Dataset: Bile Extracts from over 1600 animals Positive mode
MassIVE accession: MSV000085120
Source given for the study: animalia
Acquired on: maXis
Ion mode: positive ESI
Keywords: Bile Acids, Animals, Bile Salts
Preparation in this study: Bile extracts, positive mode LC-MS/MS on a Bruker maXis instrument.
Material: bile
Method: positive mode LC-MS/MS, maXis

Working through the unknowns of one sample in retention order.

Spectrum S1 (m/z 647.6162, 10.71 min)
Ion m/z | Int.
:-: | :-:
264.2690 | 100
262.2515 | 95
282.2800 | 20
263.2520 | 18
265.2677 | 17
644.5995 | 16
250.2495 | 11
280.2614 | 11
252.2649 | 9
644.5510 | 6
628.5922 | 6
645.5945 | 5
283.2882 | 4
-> Composition C42H80NO3+; not identified further. What was isolated is the M+1 isotope of that ion.

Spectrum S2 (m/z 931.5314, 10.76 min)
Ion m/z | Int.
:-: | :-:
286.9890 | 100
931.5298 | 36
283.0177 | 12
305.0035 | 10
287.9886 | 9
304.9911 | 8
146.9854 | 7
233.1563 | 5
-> Tentative composition C49H81NaO13P+.

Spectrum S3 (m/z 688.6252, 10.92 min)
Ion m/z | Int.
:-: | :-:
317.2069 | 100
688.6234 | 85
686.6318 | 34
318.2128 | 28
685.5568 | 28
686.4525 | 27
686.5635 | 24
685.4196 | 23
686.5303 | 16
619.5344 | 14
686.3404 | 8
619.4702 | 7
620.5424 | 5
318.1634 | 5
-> Tentative composition C42H83NNaO4+. This ion alone may not settle the call.

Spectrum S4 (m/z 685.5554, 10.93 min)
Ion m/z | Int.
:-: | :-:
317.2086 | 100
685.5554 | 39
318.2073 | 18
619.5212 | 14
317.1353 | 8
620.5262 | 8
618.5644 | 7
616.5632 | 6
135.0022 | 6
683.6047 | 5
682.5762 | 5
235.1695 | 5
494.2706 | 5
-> Ion C45H74NaO3+, likely [M+Na]+ of C45H74O3; structure open. A better scan would help confirm this.
Annotated peaks: 317.2086 C18H30NaO3+; 685.5554 C45H74NaO3+ precursor

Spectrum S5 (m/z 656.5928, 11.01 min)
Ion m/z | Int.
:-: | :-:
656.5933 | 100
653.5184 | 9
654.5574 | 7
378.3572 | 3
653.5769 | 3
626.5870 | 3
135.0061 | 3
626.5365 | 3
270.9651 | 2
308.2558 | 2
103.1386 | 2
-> Composition C41H79NNaO3+; not identified further. This ion alone may not settle the call.

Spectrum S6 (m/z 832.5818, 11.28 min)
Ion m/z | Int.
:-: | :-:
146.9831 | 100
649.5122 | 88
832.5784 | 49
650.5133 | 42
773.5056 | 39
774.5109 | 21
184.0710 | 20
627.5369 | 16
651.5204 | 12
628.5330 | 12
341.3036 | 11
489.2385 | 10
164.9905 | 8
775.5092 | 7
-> Tentative composition C46H84NNaO8P+. A better scan would help confirm this.
Annotated peaks: 146.9831 C2H5NaO4P+; 489.2385 C25H39NaO6P+; 774.5109 C42H74NNaO8P+ (loss of C4H10); 832.5784 C46H84NNaO8P+ precursor

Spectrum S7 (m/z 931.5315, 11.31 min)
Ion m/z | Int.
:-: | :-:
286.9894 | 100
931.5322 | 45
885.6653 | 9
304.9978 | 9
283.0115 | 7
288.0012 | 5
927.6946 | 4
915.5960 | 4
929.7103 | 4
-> Tentative composition C49H81NaO13P+. A better scan would help confirm this.

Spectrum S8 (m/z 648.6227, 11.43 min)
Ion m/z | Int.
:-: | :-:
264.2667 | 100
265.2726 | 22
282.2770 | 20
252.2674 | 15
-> Tentative composition C42H82NO3+. A better scan would help confirm this.

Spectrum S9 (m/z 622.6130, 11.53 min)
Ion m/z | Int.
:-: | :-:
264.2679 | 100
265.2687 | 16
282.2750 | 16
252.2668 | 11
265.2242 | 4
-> A weak lead: Cer 40:1;O2, C40H79NO3, [M+H]+. A better scan would help confirm this.
Annotated peaks: 264.2679 C18H34N+

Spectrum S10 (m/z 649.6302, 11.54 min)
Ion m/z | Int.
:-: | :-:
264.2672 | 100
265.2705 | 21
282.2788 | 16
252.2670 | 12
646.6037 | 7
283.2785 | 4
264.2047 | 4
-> Composition C42H82NO3+; not identified further. What was isolated is the M+1 isotope of that ion.

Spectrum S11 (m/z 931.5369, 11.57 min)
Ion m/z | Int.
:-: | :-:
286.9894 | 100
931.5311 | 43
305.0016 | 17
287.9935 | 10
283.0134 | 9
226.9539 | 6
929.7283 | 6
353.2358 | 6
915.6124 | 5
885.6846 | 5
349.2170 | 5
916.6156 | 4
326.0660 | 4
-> Tentative composition C49H81NaO13P+. A better scan would help confirm this.

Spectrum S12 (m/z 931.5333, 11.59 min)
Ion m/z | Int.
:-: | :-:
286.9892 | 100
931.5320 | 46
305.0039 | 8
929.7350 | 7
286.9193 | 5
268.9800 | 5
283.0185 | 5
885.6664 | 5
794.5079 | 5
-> Tentative composition C49H81NaO13P+.

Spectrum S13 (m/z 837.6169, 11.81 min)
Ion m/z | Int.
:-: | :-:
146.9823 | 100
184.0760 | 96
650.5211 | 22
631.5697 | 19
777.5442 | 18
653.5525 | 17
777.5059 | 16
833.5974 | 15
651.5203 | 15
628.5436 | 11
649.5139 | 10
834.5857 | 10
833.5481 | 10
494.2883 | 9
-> Tentative composition C47H86N2O8P+. A better scan would help confirm this.
Annotated peaks: 184.0760 C12H10NO+; 494.2883 C23H45NO8P+; 777.5442 C45H78O8P+ (loss of C2H8N2)

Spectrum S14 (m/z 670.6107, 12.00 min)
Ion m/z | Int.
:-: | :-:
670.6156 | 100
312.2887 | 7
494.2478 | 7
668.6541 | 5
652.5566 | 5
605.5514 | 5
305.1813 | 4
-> Tentative composition C42H81NNaO3+. This ion alone may not settle the call.

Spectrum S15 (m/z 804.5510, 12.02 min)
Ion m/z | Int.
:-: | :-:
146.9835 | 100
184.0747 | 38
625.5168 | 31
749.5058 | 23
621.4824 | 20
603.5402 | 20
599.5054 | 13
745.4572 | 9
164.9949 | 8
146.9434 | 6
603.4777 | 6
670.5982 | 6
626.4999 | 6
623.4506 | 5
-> Tentative composition C44H80NNaO8P+.

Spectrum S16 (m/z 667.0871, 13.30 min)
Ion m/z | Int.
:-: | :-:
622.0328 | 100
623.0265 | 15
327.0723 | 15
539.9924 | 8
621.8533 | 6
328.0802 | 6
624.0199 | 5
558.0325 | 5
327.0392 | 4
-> Precursor loses C2H7N to 622.0328. Formula: undetermined. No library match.
